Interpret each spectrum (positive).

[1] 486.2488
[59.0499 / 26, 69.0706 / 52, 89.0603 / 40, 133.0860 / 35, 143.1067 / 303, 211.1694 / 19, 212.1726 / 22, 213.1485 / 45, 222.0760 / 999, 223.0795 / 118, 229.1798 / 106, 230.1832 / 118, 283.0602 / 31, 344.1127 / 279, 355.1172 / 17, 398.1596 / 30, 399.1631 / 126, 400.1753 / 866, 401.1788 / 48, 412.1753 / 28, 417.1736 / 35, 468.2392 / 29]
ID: Best ion formula, uncertain: C27H36NO7+. (p = 0.58). Retention 2105 s.
Peak assignments: 69.0706 = C5H9+; 143.1067 = C8H15O2+; 213.1485 = C12H21O3+; 222.0760 = C11H12NO4+; 229.1798 = C13H25O3+; 344.1127 = C18H18NO6+ (C9H18O lost); 400.1753 = C22H26NO6+ (C5H10O lost)

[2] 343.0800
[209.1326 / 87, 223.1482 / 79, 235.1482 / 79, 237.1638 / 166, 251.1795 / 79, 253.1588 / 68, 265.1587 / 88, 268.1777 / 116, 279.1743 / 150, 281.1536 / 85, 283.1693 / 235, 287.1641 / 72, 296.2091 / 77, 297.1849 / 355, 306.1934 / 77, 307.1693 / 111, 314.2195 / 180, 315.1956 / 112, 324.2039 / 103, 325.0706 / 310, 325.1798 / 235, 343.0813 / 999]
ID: Neutral losses: H2O to 325.0706. Retention 2106 s.

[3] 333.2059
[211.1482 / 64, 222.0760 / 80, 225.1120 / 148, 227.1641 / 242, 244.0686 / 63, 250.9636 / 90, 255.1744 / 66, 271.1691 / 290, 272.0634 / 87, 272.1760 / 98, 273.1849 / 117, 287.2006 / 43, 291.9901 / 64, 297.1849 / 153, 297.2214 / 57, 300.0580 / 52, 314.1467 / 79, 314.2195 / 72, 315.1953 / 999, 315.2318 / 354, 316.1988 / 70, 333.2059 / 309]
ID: C20H29O4+; most likely C20H28O4 as [M+H]+. No structure assigned. (p = 0.80). Retention 2112 s.
Peak assignments: 211.1482 = C16H19+ (C4H10O4 lost); 225.1120 = C12H17O4+ (C8H12 lost); 227.1641 = C13H23O3+ (C7H6O lost); 255.1744 = C18H23O+ (C2H6O3 lost); 271.1691 = C18H23O2+ (C2H6O2 lost); 273.1849 = C18H25O2+ (C2H4O2 lost); 287.2006 = C19H27O2+ (CH2O2 lost); 297.1849 = C20H25O2+ (2 H2O lost); 315.1953 = C20H27O3+ (H2O lost); 333.2059 = C20H29O4+ (precursor)

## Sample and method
Organism: Aspergillus nidulans
Instrument: Q Exactive
Preparation in this study: Organic solvent extracts of fungal cultures analysed by LC-MS/MS on a Q Exactive.
Study design: Aspergillus nidulans wild type is compared with a strain in which the histone deacetylase RpdA is knocked down, to see how HDAC loss changes the secondary metabolome. Three biological replicates of each strain were extracted with organic solvent.
Strain: FGSC A4
Extract: organic solvent extract
Genotype: wild type
Data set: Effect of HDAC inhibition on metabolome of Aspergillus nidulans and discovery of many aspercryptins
